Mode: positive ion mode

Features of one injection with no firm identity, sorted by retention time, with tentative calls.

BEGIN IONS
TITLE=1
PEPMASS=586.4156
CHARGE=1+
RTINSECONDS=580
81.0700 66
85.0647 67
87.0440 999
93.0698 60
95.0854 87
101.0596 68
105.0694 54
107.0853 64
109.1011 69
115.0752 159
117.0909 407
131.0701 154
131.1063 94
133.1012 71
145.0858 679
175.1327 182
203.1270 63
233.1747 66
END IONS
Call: Likely formula C28H56O11 ([M+NH4]+, ion C28H60NO11+).
Peaks: 81.0700 C6H9+; 85.0647 C5H9O+; 87.0440 C4H7O2+; 93.0698 C7H9+; 95.0854 C7H11+; 101.0596 C5H9O2+; 105.0694 C8H9+; 107.0853 C8H11+; 109.1011 C8H13+; 115.0752 C6H11O2+; 117.0909 C6H13O2+; 131.0701 C6H11O3+; 131.1063 C7H15O2+; 175.1327 C9H19O3+; 203.1270 C10H19O4+; 233.1747 C12H25O4+

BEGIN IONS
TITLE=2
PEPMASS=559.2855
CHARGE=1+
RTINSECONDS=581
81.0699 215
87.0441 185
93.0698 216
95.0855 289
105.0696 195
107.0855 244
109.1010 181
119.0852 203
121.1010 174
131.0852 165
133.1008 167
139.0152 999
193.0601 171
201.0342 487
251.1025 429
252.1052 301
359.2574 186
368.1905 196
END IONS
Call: Best ion formula, uncertain: C28H48O7PS+. This scan alone may not settle the call.
Peaks: 81.0699 C6H9+; 87.0441 C4H7O2+; 93.0698 C7H9+; 95.0855 C7H11+; 105.0696 C8H9+; 107.0855 C8H11+; 109.1010 C8H13+; 119.0852 C9H11+; 131.0852 C10H11+; 139.0152 C3H8O4P+; 201.0342 C5H14O4PS+; 359.2574 C23H35O3+

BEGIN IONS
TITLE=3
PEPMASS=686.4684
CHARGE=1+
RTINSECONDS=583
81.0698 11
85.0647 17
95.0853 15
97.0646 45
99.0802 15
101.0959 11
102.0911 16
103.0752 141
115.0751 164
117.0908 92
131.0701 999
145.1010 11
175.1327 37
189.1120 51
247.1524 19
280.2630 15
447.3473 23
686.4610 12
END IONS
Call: Likely formula C33H64O13 ([M+NH4]+, ion C33H68NO13+).
Peaks: 97.0646 C6H9O+; 103.0752 C5H11O2+; 115.0751 C6H11O2+; 117.0908 C6H13O2+; 131.0701 C6H11O3+; 189.1120 C9H17O4+; 686.4610 precursor

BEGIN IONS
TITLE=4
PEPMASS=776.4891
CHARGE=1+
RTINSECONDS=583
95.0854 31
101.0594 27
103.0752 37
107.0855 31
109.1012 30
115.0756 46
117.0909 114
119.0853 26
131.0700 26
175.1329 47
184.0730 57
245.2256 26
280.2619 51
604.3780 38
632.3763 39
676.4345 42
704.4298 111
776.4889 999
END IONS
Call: Low-mass fragments fit 131.0700 C6H11O3+, 119.0853 C9H11+, 117.0909 C6H13O2+, 115.0756 C6H11O2+, 109.1012 C8H13+, 107.0855 C8H11+, 103.0752 C5H11O2+, 101.0594 C5H9O2+, 95.0854 C7H11+. No formula scored well. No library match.

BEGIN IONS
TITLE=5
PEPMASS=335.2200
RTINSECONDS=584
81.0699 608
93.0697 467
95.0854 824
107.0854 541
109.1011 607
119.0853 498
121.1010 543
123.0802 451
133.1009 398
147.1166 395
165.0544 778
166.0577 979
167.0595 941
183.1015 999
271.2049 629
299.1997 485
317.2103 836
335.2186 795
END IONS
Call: Neutral losses: H2O to 317.2103, 2 H2O to 299.1997, CH2O2 + H2O to 271.2049. Low-mass fragments fit 123.0802 C8H11O+, 119.0853 C9H11+, 109.1011 C8H13+, 107.0854 C8H11+, 95.0854 C7H11+, 93.0697 C7H9+, 81.0699 C6H9+. No formula scored well. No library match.

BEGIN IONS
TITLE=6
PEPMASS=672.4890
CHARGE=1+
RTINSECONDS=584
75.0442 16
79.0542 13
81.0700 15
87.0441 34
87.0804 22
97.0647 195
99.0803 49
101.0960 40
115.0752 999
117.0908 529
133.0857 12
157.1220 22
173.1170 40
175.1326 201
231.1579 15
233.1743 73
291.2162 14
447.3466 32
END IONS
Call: Likely formula C33H66O12 ([M+NH4]+, ion C33H70NO12+).
Peaks: 97.0647 C6H9O+; 99.0803 C6H11O+; 115.0752 C6H11O2+; 117.0908 C6H13O2+; 175.1326 C9H19O3+; 233.1743 C12H25O4+
Candidates for C33H66O12 [M+NH4]+, with the chance of each: CC(O)COC(C)COC(C)COC(C)COC(C)COC(C)COC(C)COC(C)COC(C)COC(C)COCC1CO1 (in silico) (13%); none of these (87%)

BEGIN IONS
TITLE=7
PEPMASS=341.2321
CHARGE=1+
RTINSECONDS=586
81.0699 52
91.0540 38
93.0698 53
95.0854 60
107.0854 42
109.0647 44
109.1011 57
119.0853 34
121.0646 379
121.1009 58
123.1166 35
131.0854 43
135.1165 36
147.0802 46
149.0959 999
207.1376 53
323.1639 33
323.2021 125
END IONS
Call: Best ion formula, uncertain: C19H33O5+.
Peaks: 81.0699 C6H9+; 93.0698 C7H9+; 95.0854 C7H11+; 107.0854 C8H11+; 109.0647 C7H9O+; 109.1011 C8H13+; 121.0646 C8H9O+; 131.0854 C10H11+; 147.0802 C10H11O+; 149.0959 C10H13O+; 207.1376 C13H19O2+

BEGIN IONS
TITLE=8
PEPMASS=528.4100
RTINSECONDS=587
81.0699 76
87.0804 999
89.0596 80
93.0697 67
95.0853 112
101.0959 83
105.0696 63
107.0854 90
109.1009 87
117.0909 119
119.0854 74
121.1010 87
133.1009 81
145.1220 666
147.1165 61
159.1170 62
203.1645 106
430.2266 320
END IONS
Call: Tentatively CCOCC(C)OCC(C)OCC(C)OCC(C)OCC(C)OCC(C)OCC(C)OCC(C)O or a related isomer (C26H54O9, [M+NH4]+).
Peaks: 81.0699 C6H9+; 87.0804 C5H11O+; 89.0596 C4H9O2+; 93.0697 C7H9+; 95.0853 C7H11+; 101.0959 C6H13O+; 105.0696 C8H9+; 107.0854 C8H11+; 109.1009 C8H13+; 117.0909 C6H13O2+; 119.0854 C9H11+; 145.1220 C8H17O2+; 203.1645 C11H23O3+
Candidates for C26H54O9 [M+NH4]+, with the chance of each: CCOCC(C)OCC(C)OCC(C)OCC(C)OCC(C)OCC(C)OCC(C)OCC(C)O (34%); CCOC(C)COC(C)COC(C)COC(C)COC(C)COC(C)COC(C)COC(C)CO (11%); CCC(C)C(O)OCCCOCCCOCCCOCCCOCCCOCCCOCCCO (4%); none of these (51%)

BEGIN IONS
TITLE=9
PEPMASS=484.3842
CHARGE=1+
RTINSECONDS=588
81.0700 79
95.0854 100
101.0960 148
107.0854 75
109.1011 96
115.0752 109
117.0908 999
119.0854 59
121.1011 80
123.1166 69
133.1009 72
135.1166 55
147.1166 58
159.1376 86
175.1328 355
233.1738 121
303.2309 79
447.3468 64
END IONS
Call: Low-mass fragments fit 159.1376 C9H19O2+, 135.1166 C10H15+, 123.1166 C9H15+, 119.0854 C9H11+, 117.0908 C6H13O2+, 115.0752 C6H11O2+, 109.1011 C8H13+, 107.0854 C8H11+, 101.0960 C6H13O+, 95.0854 C7H11+, 81.0700 C6H9+. No formula scored well. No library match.

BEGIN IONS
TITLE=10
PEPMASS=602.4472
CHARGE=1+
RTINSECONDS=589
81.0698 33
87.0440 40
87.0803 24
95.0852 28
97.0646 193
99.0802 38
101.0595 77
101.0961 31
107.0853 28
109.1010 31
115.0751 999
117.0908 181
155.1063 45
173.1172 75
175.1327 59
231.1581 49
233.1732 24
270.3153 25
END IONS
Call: Best ion formula, uncertain: C29H64NO11+.
Peaks: 87.0440 C4H7O2+; 97.0646 C6H9O+; 101.0595 C5H9O2+; 115.0751 C6H11O2+; 117.0908 C6H13O2+; 155.1063 C9H15O2+; 173.1172 C9H17O3+; 175.1327 C9H19O3+; 231.1581 C12H23O4+
Candidates for C29H60O11 [M+NH4]+, with the chance of each: CC(O)COC(C)COC(C)COC(C)COC(C)COC(C)COC(C)COC(C)COC(C)COCCO (in silico) (6%); CC(CO)OCC(C)OCC(C)OCC(C)OCC(C)OCC(C)OCC(C)OCC(C)OCC(C)OCCO (in silico) (5%); CCOCC(O)COC(C)COC(C)COC(C)COC(C)COC(C)COC(C)COC(C)COC(C)CO (4%); CC(O)COC(C)COC(C)COC(C)COC(C)COC(C)COC(C)COC(C)COC(C)COC(C)O (in silico) (3%); none of these (82%)

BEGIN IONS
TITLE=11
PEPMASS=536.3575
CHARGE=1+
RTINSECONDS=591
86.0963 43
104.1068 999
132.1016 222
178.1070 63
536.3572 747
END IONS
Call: Ion formula C30H50NO7+; adduct and structure open. This scan alone may not settle the call.
Peaks: 86.0963 C5H12N+; 104.1068 C5H14NO+; 132.1016 C6H14NO2+; 178.1070 C7H16NO4+; 536.3572 precursor

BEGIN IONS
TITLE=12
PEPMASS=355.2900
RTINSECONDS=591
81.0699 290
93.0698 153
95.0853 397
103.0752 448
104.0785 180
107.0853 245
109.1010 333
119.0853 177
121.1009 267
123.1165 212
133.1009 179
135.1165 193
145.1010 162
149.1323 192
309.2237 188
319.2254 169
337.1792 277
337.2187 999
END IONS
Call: Low-mass fragments fit 149.1323 C11H17+, 135.1165 C10H15+, 123.1165 C9H15+, 119.0853 C9H11+, 109.1010 C8H13+, 107.0853 C8H11+, 103.0752 C5H11O2+, 95.0853 C7H11+, 93.0698 C7H9+, 81.0699 C6H9+. No formula scored well. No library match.

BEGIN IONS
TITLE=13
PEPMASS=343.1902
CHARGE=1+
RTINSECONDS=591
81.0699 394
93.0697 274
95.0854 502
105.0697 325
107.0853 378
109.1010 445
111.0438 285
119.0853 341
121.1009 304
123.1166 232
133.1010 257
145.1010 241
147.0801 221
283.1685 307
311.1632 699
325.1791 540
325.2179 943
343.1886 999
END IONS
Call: Ion formula C21H27O4+; adduct and structure open.
Peaks: 81.0699 C6H9+; 93.0697 C7H9+; 95.0854 C7H11+; 105.0697 C8H9+; 107.0853 C8H11+; 109.1010 C8H13+; 111.0438 C6H7O2+; 119.0853 C9H11+; 123.1166 C9H15+; 147.0801 C10H11O+; 283.1685 C19H23O2+ (loss of C2H4O2); 311.1632 C20H23O3+ (loss of CH4O); 325.1791 C21H25O3+ (loss of H2O); 343.1886 precursor

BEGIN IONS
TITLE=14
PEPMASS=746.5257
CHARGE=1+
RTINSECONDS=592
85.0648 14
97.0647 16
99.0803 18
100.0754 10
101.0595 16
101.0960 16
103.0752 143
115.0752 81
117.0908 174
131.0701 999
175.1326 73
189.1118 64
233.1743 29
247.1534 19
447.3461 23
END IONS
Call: Likely formula C36H72O14 ([M+NH4]+, ion C36H76NO14+).
Peaks: 103.0752 C5H11O2+; 115.0752 C6H11O2+; 117.0908 C6H13O2+; 131.0701 C6H11O3+; 175.1326 C9H19O3+; 189.1118 C9H17O4+
Candidates for C36H72O14 [M+NH4]+, with the chance of each: CC(O)COC(C)COC(C)COC(C)COC(C)COC(C)COC(C)COC(C)COC(C)COC(C)COC(C)COC(C)C(=O)O (in silico) (10%); CC(O)COC(C)COC(C)COC(C)COC(C)COC(C)COC(C)COC(C)COC(C)COC(C)COC(C)COCCC(=O)O (5%); none of these (85%)

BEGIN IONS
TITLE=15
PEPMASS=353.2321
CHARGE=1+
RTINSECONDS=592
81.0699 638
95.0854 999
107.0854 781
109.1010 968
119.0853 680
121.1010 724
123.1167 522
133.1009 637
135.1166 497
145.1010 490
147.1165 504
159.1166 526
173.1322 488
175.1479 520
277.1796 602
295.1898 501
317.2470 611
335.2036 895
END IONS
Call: Likely formula C20H32O5 ([M+H]+, ion C20H33O5+). This scan alone may not settle the call.
Peaks: 81.0699 C6H9+; 95.0854 C7H11+; 107.0854 C8H11+; 109.1010 C8H13+; 119.0853 C9H11+; 123.1167 C9H15+; 135.1166 C10H15+; 173.1322 C13H17+; 175.1479 C13H19+; 277.1796 C17H25O3+ (loss of C3H8O2); 295.1898 C17H27O4+ (loss of C3H6O)

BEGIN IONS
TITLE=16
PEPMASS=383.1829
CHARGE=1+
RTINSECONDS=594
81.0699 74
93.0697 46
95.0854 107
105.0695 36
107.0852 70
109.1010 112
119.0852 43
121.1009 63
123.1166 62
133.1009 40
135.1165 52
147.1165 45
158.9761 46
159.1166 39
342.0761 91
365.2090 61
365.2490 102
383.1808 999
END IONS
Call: Likely formula C21H28O5 ([M+Na]+, ion C21H28NaO5+).
Peaks: 81.0699 C6H9+; 93.0697 C7H9+; 95.0854 C7H11+; 105.0695 C8H9+; 107.0852 C8H11+; 109.1010 C8H13+; 119.0852 C9H11+; 123.1166 C9H15+; 135.1165 C10H15+; 383.1808 precursor

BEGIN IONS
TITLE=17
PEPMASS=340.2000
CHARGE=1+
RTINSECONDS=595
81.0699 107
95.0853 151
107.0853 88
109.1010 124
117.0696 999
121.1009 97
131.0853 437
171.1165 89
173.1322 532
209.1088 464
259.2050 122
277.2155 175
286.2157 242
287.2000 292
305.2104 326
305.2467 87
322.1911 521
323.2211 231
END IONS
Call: Low-mass fragments fit 173.1322 C13H17+, 171.1165 C13H15+, 131.0853 C10H11+, 117.0696 C9H9+, 109.1010 C8H13+, 107.0853 C8H11+, 95.0853 C7H11+, 81.0699 C6H9+. No formula scored well. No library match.

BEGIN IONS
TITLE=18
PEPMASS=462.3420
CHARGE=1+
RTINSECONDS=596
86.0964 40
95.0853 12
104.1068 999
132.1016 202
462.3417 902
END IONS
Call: Tentatively LDGCC 14:0, CCCCCCCCCCCCCC(=O)OCC(O)COC(OCC[N+](C)(C)C)C(=O)[O-] or a related isomer (C24H47NO7, [M+H]+).
Peaks: 104.1068 C5H14NO+; 132.1016 C6H14NO2+; 462.3417 precursor
Candidates for C24H47NO7 [M+H]+, with the chance of each: LDGCC 14:0, CCCCCCCCCCCCCC(=O)OCC(O)COC(OCC[N+](C)(C)C)C(=O)[O-] (63%); none of these (37%)

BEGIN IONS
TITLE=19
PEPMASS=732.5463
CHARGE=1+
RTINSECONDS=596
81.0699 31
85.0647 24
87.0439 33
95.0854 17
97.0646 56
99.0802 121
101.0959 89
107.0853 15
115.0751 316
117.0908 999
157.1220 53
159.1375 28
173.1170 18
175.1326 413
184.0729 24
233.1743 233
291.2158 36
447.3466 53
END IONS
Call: Tentatively PPG (12), CC(O)COC(C)COC(C)COC(C)COC(C)COC(C)COC(C)COC(C)COC(C)COC(C)COC(C)COC(C)CO (C36H74O13, [M+NH4]+).
Peaks: 97.0646 C6H9O+; 99.0802 C6H11O+; 101.0959 C6H13O+; 115.0751 C6H11O2+; 117.0908 C6H13O2+; 157.1220 C9H17O2+; 175.1326 C9H19O3+; 233.1743 C12H25O4+
Candidates for C36H74O13 [M+NH4]+, with the chance of each: PPG (12), CC(O)COC(C)COC(C)COC(C)COC(C)COC(C)COC(C)COC(C)COC(C)COC(C)COC(C)COC(C)CO (68%); OCCCOCCCOCCCOCCCOCCCOCCCOCCCOCCCOCCCOCCCOCCCOCCCO (5%); none of these (27%)

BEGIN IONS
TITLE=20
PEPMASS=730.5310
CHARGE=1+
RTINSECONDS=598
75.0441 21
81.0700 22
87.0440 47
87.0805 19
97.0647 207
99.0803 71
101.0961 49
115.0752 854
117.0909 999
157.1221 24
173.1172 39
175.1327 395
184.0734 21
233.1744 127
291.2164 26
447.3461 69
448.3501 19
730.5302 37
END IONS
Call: Likely formula C36H72O13 ([M+NH4]+, ion C36H76NO13+).
Peaks: 87.0440 C4H7O2+; 97.0647 C6H9O+; 99.0803 C6H11O+; 101.0961 C6H13O+; 115.0752 C6H11O2+; 117.0909 C6H13O2+; 175.1327 C9H19O3+; 233.1744 C12H25O4+; 730.5302 precursor
Candidates for C36H72O13 [M+NH4]+, with the chance of each: CC(O)COC(C)COC(C)COC(C)COC(C)COC(C)COC(C)COC(C)COC(C)COC(C)COC(C)COCC1CO1 (in silico) (11%); none of these (89%)

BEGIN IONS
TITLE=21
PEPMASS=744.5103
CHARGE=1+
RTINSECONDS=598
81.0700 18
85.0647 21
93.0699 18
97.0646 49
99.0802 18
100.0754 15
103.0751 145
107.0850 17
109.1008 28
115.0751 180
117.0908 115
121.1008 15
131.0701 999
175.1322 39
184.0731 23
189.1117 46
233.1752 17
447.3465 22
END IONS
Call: Formula candidates: C36H74NO14+, score 0.64. The first would be C36H70O14 as [M+NH4]+. If C36H74NO14+: peaks explained: 189.1117 C9H17O4+, 131.0701 C6H11O3+, 117.0908 C6H13O2+, 115.0751 C6H11O2+, 103.0751 C5H11O2+, 97.0646 C6H9O+. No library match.

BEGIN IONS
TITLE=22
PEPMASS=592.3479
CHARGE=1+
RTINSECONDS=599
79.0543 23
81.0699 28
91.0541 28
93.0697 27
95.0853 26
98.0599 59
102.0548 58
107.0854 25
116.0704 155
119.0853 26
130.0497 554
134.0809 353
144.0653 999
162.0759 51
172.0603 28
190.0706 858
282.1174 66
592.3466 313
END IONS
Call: Best ion formula, uncertain: C32H50NO9+. This scan alone may not settle the call.
Peaks: 98.0599 C5H8NO+; 102.0548 C4H8NO2+; 116.0704 C5H10NO2+; 130.0497 C5H8NO3+; 134.0809 C5H12NO3+; 144.0653 C6H10NO3+; 162.0759 C6H12NO4+; 190.0706 C7H12NO5+; 282.1174 C10H20NO8+; 592.3466 precursor

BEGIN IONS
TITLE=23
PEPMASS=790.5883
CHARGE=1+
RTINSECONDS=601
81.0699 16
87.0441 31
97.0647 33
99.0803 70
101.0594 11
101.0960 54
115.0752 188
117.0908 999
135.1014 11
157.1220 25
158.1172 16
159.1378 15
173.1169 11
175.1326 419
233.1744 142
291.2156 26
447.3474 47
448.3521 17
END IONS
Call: [M+NH4]+ of C39H80O14, probably CC(O)COC(C)COC(C)COC(C)COC(C)COC(C)COC(C)COC(C)COC(C)COC(C)COC(C)COC(C)COC(C)CO.
Peaks: 99.0803 C6H11O+; 101.0960 C6H13O+; 115.0752 C6H11O2+; 117.0908 C6H13O2+; 175.1326 C9H19O3+; 233.1744 C12H25O4+
Candidates for C39H80O14 [M+NH4]+, with the chance of each: CC(O)COC(C)COC(C)COC(C)COC(C)COC(C)COC(C)COC(C)COC(C)COC(C)COC(C)COC(C)COC(C)CO (76%); none of these (24%)

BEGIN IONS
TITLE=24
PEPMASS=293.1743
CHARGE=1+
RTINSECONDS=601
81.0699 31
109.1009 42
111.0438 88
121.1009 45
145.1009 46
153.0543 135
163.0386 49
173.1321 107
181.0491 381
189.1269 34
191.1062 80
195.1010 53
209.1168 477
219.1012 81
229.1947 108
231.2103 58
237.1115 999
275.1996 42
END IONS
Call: Likely formula C17H24O4 ([M+H]+, ion C17H25O4+).
Peaks: 109.1009 C8H13+; 111.0438 C6H7O2+; 153.0543 C8H9O3+; 163.0386 C9H7O3+; 173.1321 C13H17+; 181.0491 C9H9O4+; 191.1062 C12H15O2+; 195.1010 C11H15O3+ (loss of C6H10O); 209.1168 C12H17O3+ (loss of C5H8O); 219.1012 C13H15O3+ (loss of C4H10O); 237.1115 C13H17O4+ (loss of C4H8)

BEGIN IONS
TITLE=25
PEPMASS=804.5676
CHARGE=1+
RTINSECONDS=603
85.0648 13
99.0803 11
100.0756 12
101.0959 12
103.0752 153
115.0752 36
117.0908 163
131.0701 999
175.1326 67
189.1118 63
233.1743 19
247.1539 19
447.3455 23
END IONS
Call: Likely formula C39H78O15 ([M+NH4]+, ion C39H82NO15+).
Peaks: 103.0752 C5H11O2+; 117.0908 C6H13O2+; 131.0701 C6H11O3+; 175.1326 C9H19O3+; 189.1118 C9H17O4+
Candidates for C39H78O15 [M+NH4]+, with the chance of each: CC(O)COC(C)COC(C)COC(C)COC(C)COC(C)COC(C)COC(C)COC(C)COC(C)COC(C)COC(C)COC(C)C(=O)O (in silico) (7%); CC(O)COC(C)COC(C)COC(C)COC(C)COC(C)COC(C)COC(C)COC(C)COC(C)COC(C)COC(C)COCCC(=O)O (6%); none of these (87%)
